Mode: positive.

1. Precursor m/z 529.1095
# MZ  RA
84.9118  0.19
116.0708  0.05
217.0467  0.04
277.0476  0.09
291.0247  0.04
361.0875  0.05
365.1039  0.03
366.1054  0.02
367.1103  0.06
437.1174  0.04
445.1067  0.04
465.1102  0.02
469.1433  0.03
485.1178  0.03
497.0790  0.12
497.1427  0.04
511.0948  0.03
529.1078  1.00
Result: Not annotated. Retention 0.8 min.

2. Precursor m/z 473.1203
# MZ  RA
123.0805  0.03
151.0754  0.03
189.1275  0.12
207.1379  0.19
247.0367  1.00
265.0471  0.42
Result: Candidate ion formulas, none certain: C25H22NaO8+, score 0.32. Retention 0.8 min.

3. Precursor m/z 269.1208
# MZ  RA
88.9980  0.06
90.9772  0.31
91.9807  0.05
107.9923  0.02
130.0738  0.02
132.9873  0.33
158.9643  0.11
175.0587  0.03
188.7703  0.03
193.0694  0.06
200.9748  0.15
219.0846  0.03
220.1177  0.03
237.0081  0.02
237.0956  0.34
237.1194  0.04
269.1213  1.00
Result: Tentative composition C13H18NO5+. The selected precursor is its M+1 isotope peak. Retention 0.6 min.

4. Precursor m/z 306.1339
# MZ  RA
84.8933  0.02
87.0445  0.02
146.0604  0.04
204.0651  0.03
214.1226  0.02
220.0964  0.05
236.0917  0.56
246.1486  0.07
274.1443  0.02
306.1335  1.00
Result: Candidate ion formulas, none certain: C16H20NO5+, score 0.77. Assuming C16H20NO5+: fragments: 236.0917 C12H14NO4+, 146.0604 C9H8NO+. Retention 0.6 min.

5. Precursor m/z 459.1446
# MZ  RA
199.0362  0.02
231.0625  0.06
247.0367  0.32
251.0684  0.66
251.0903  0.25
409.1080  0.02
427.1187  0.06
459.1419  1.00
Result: Not annotated. Retention 0.7 min.

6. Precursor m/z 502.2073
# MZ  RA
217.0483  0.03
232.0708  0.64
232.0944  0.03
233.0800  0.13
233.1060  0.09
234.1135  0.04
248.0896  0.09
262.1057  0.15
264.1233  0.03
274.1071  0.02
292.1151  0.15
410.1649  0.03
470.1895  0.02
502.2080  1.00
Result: Ion C24H33NNaO9+, likely [M+Na]+ of C24H33NO9; structure open. Retention 0.6 min.
Possible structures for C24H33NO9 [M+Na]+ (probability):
- COc1cc(C(NCCO)C(CO)Oc2c(OC)cc(C=CCO)cc2OC)cc(OC)c1O (in silico), p=0.20
- something else, p=0.80
Peaks:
- 217.0483 C10H10NaO4+
- 232.0708 C11H13NaO4+•
- 232.0944 C11H15NNaO3+
- 233.0800 C11H14NaO4+
- 233.1060 C13H15NO3+•
- 234.1135 C13H16NO3+
- 248.0896 C11H15NNaO4+
- 262.1057 C12H17NNaO4+
- 264.1233 C14H18NO4+
- 502.2080 precursor

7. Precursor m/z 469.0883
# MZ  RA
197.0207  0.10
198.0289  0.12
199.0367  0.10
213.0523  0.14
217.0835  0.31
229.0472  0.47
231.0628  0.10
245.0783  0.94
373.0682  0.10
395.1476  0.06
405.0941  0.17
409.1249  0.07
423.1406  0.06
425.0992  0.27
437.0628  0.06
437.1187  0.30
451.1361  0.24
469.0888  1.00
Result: Precursor loses CO2 to 425.0992. Candidate ion formulas, none certain: C23H21N2O5S2+, score 0.50. If right, neutral C23H20N2O5S2, [M+H]+. Assuming C23H21N2O5S2+: main product ions: 437.1187 C23H21N2O5S+, 437.0628 C22H17N2O4S2+, 425.0992 C22H21N2O3S2+, 373.0682 C18H17N2O3S2+, 229.0472 C9H13N2OS2+, 213.0523 C9H13N2S2+, 199.0367 C8H11N2S2+. Retention 0.8 min.

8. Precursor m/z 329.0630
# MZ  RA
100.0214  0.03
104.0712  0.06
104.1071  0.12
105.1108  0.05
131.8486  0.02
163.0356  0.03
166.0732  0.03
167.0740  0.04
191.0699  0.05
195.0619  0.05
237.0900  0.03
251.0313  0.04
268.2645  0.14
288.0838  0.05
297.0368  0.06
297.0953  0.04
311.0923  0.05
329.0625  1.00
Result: Precursor loses CH4O to 297.0368. Retention 0.7 min.

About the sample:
Organism: Stachytarpheta cayennensis
MS platform: Q Exactive
Preparation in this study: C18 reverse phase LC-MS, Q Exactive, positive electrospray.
Sample metadata: material: plant; method: C18 reverse phase, positive mode, Q Exactive; extract: methanol-water (4:1); latitude and longitude as deposited: 21.62 N, 158.02 W
Study: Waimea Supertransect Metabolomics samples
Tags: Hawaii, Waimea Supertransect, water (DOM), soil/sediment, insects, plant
